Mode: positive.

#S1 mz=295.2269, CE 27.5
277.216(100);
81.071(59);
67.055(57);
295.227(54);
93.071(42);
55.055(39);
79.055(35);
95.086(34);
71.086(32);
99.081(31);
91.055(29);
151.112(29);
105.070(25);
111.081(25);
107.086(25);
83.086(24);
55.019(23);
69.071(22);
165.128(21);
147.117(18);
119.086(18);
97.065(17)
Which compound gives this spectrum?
Tentatively the lipid FA 18:3;O (C18H30O3, [M+H]+).
Fragment ions: 295.227: C18H31O3+ precursor; 277.216: C18H29O2+ (H2O lost); 165.128: C11H17O+ (C7H14O2 lost); 151.112: C10H15O+ (C8H16O2 lost); 147.117: C11H15+ (C7H16O3 lost); 119.086: C9H11+ (C9H20O3 lost); 111.081: C7H11O+ (C11H20O2 lost); 107.086: C8H11+ (C10H20O3 lost); 105.070: C8H9+ (C10H22O3 lost); 99.081: C6H11O+ (C12H20O2 lost); 97.065: C6H9O+ (C12H22O2 lost); 95.086: C7H11+; 93.071: C7H9+; 91.055: C7H7+; 83.086: C6H11+; 81.071: C6H9+; 79.055: C6H7+; 71.086: C5H11+; 69.071: C5H9+; 67.055: C5H7+; 55.055: C4H7+; 55.019: C3H3O+

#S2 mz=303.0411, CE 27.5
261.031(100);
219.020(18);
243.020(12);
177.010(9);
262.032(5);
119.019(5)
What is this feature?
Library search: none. Formula candidates: C12H12N2NaO4S+, score 0.31. Precursor loses C2H2O to 261.031, C2H4O2 to 243.020.

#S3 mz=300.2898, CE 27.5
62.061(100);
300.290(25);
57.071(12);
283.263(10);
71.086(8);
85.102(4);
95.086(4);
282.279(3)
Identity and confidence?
[M+H]+ of C18H37NO2; probably Palmitoylethanolamide, CCCCCCCCCCCCCCCC(=O)NCCO or a near isomer.
Fragment ions: 300.290: C18H38NO2+ precursor; 283.263: C18H35O2+ (NH3 lost); 95.086: C7H11+; 85.102: C6H13+; 71.086: C5H11+; 62.061: C2H8NO+; 57.071: C4H9+
Chance of each structure for C18H37NO2 [M+H]+: Palmitoylethanolamide, CCCCCCCCCCCCCCCC(=O)NCCO (0.88); not listed (0.12)

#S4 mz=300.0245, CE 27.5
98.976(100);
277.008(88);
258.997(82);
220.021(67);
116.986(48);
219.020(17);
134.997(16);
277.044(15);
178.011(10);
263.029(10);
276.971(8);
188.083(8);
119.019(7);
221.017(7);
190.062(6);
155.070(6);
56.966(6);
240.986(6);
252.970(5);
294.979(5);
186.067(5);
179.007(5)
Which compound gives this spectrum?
Likely calcium adduct ion: CaC6H14NO10+.

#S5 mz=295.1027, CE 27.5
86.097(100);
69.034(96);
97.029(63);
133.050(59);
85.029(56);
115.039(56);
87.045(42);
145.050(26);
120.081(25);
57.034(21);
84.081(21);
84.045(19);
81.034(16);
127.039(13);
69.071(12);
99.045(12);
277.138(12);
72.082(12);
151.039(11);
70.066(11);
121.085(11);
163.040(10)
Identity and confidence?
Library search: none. No confident formula. Precursor loses C6H10O5 to 133.050, C6H12O6 to 115.039. By mass alone: 145.050 C6H9O4+, 133.050 C5H9O4+, 127.039 C6H7O3+, 115.039 C5H7O3+, 99.045 C5H7O2+, 97.029 C5H5O2+, 87.045 C4H7O2+, 86.097 C5H12N+, 85.029 C4H5O2+, 84.081 C5H10N+, 84.045 C4H6NO+.

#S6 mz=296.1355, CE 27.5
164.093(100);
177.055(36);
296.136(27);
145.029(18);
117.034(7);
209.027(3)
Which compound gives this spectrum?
C12H18N5O4+; most likely C12H17N5O4 as [M+H]+. No structure assigned.
Fragment ions: 296.136: C12H18N5O4+ precursor; 164.093: C7H10N5+ (C5H8O4 lost); 145.029: C9H5O2+ (C3H13N5O2 lost); 117.034: C8H5O+ (C4H13N5O3 lost)
Chance of each structure for C12H17N5O4 [M+H]+: N6,N6-Dimethyladenosine, CN(C)c1ncnc2c1ncn2C1OC(CO)C(O)C1O (0.17); not listed (0.83)

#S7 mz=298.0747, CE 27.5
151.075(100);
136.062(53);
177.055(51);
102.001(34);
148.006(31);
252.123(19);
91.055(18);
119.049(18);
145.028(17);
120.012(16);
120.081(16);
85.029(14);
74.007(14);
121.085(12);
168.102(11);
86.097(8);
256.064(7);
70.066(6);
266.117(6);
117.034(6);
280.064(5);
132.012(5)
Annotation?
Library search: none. No confident formula. By mass alone: 136.062 C5H6N5+, 120.081 C8H10N+, 91.055 C7H7+, 85.029 C4H5O2+.

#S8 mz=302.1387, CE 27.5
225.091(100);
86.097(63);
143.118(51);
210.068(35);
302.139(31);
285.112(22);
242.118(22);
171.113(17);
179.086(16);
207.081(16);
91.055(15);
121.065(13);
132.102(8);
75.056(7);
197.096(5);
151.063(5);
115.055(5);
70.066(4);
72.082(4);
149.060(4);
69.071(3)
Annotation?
C17H20NO4+; most likely C17H19NO4 as [M+H]+. No structure assigned.
Fragment ions: 302.139: C17H20NO4+ precursor; 285.112: C17H17O4+ (NH3 lost); 242.118: C15H16NO2+ (C2H4O2 lost); 225.091: C15H13O2+ (C2H7NO2 lost); 210.068: C14H10O2+•; 207.081: C15H11O+ (C2H9NO3 lost); 197.096: C14H13O+ (C3H7NO3 lost); 179.086: C14H11+ (C3H9NO4 lost); 132.102: C6H14NO2+ (C11H6O2 lost); 121.065: C8H9O+ (C9H11NO3 lost); 115.055: C9H7+ (C8H13NO4 lost); 91.055: C7H7+; 86.097: C5H12N+

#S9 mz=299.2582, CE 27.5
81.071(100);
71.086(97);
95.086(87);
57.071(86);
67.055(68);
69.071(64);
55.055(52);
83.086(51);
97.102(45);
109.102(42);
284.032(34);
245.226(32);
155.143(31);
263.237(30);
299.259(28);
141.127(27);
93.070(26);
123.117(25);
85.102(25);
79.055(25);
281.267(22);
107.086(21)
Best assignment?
C18H35O3+; most likely C18H34O3 as [M+H]+. No structure assigned.
Fragment ions: 299.259: C18H35O3+ precursor; 263.237: C18H31O+ (2 H2O lost); 245.226: C18H29+ (3 H2O lost); 155.143: C10H19O+ (C8H16O2 lost); 141.127: C9H17O+ (C9H18O2 lost); 123.117: C9H15+ (C9H20O3 lost); 109.102: C8H13+ (C10H22O3 lost); 107.086: C8H11+ (C10H24O3 lost); 97.102: C7H13+; 95.086: C7H11+; 93.070: C7H9+; 85.102: C6H13+; 83.086: C6H11+; 81.071: C6H9+; 79.055: C6H7+; 71.086: C5H11+; 69.071: C5H9+; 67.055: C5H7+; 57.071: C4H9+; 55.055: C4H7+
Chance of each structure for C18H34O3 [M+H]+: 9-Oxooctadecanoic acid, CCCCCCCCCC(=O)CCCCCCCC(=O)O (0.46); 10-Oxooctadecanoic acid, CCCCCCCCC(=O)CCCCCCCCC(=O)O (0.05); FA 18:1+1O, CCCCCCCCC1OC1CCCCCCCC(=O)O (0.04); not listed (0.45)

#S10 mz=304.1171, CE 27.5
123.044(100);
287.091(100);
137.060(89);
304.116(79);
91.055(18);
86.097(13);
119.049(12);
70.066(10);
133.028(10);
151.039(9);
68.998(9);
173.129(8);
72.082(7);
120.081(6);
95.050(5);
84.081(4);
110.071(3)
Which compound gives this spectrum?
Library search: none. Formula candidates: C16H18NO5+, score 0.66; C10H19N5O4P+, score 0.22. If C16H18NO5+: fragments: 287.091 C16H15O5+, 151.039 C8H7O3+, 137.060 C8H9O2+, 133.028 C8H5O2+, 123.044 C7H7O2+, 119.049 C8H7O+, 95.050 C6H7O+, 91.055 C7H7+, 68.998 C3HO2+. Precursor loses NH3 to 287.091.

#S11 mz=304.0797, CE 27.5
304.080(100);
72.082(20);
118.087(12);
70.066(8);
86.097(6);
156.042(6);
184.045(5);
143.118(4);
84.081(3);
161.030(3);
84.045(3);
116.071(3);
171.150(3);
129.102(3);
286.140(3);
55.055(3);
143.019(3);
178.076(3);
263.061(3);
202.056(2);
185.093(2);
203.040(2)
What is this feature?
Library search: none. No confident formula. By mass alone: 143.118 C7H15N2O+, 129.102 C6H13N2O+, 118.087 C5H12NO2+, 116.071 C5H10NO2+, 86.097 C5H12N+, 84.081 C5H10N+, 70.066 C4H8N+, 55.055 C4H7+.

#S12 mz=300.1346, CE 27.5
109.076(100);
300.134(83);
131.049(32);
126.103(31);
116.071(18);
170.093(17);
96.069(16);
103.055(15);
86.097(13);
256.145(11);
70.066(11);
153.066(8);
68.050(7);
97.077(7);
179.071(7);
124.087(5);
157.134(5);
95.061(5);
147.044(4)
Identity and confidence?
Tentatively Cn1cncc1CC(NC(=O)C=Cc1ccccc1)C(=O)O (C16H17N3O3, [M+H]+).
Fragment ions: 300.134: C16H18N3O3+ precursor; 256.145: C15H18N3O+ (CO2 lost); 179.071: C10H11O3+ (C6H7N3 lost); 170.093: C7H12N3O2+ (C9H6O lost); 153.066: C7H9N2O2+ (C9H9NO lost); 131.049: C9H7O+ (C7H11N3O2 lost); 126.103: C6H12N3+ (C10H6O3 lost); 124.087: C6H10N3+ (C10H8O3 lost); 116.071: C5H10NO2+ (C11H8N2O lost); 109.076: C6H9N2+ (C10H9NO3 lost); 103.055: C8H7+ (C8H11N3O3 lost); 97.077: C5H9N2+; 95.061: C5H7N2+; 86.097: C5H12N+; 70.066: C4H8N+; 68.050: C4H6N+
Chance of each structure for C16H17N3O3 [M+H]+: Cn1cncc1CC(NC(=O)C=Cc1ccccc1)C(=O)O (0.70); not listed (0.30)

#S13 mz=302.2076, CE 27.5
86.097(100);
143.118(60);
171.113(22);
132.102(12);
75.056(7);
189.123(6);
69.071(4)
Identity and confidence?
Tentatively Gly-Leu-Ile, CCC(C)C(NC(=O)C(CC(C)C)NC(=O)CN)C(=O)O or a related isomer (C14H27N3O4, [M+H]+).
Fragment ions: 189.123: C8H17N2O3+ (C6H11NO lost); 171.113: C8H15N2O2+ (C6H13NO2 lost); 143.118: C7H15N2O+ (C7H13NO3 lost); 132.102: C6H14NO2+ (C8H14N2O2 lost); 86.097: C5H12N+; 75.056: C2H7N2O+; 69.071: C5H9+
Chance of each structure for C14H27N3O4 [M+H]+: Gly-Ile-Ile, CCC(C)C(NC(=O)C(NC(=O)CN)C(C)CC)C(=O)O (0.17); Gly-Leu-Ile, CCC(C)C(NC(=O)C(CC(C)C)NC(=O)CN)C(=O)O (0.05); Gly-Ile-Leu, CCC(C)C(NC(=O)CN)C(=O)NC(CC(C)C)C(=O)O (0.04); not listed (0.74)

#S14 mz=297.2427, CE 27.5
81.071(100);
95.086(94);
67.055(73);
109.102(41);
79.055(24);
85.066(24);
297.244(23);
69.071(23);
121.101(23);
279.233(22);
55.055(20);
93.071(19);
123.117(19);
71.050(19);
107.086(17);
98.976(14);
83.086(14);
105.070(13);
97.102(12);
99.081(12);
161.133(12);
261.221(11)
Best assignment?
Tentatively the lipid FA 18:1;O2 (C18H34O4, [M+H-H2O]+).
Fragment ions: 297.244: C18H33O3+ precursor; 279.233: C18H31O2+ (H2O lost); 161.133: C12H17+ (C6H16O3 lost); 123.117: C9H15+ (C9H18O3 lost); 121.101: C9H13+ (C9H20O3 lost); 109.102: C8H13+ (C10H20O3 lost); 107.086: C8H11+ (C10H22O3 lost); 105.070: C8H9+ (C10H24O3 lost); 99.081: C6H11O+ (C12H22O2 lost); 97.102: C7H13+; 95.086: C7H11+; 93.071: C7H9+; 85.066: C5H9O+; 83.086: C6H11+; 81.071: C6H9+; 79.055: C6H7+; 71.050: C4H7O+; 69.071: C5H9+; 67.055: C5H7+; 55.055: C4H7+

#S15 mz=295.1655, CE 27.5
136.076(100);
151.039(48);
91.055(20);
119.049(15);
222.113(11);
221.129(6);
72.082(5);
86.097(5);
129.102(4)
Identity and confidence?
[M+H]+ of C15H22N2O4; probably H-Tyr-Leu-OH, CC(C)CC(NC(=O)C(N)Cc1ccc(O)cc1)C(=O)O or a near isomer. Likely class: Carboxylic acids and derivatives.
Fragment ions: 222.113: C12H16NO3+ (C3H7NO lost); 221.129: C12H17N2O2+ (C3H6O2 lost); 151.039: C8H7O3+ (C7H16N2O lost); 136.076: C8H10NO+ (C7H13NO3 lost); 129.102: C6H13N2O+ (C9H10O3 lost); 119.049: C8H7O+ (C7H16N2O3 lost); 91.055: C7H7+; 86.097: C5H12N+; 72.082: C4H10N+
Chance of each structure for C15H22N2O4 [M+H]+: H-Tyr-Leu-OH, CC(C)CC(NC(=O)C(N)Cc1ccc(O)cc1)C(=O)O (0.37); H-Tyr-Ile-OH, CCC(C)C(NC(=O)C(N)Cc1ccc(O)cc1)C(=O)O (0.09); not listed (0.54)

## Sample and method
Source given for the study: Bassia scoparia
Mass spectrometer: Q Exactive
Project: Reference metabolome of Bassia scoparia, several tissues, redundant spectra removed
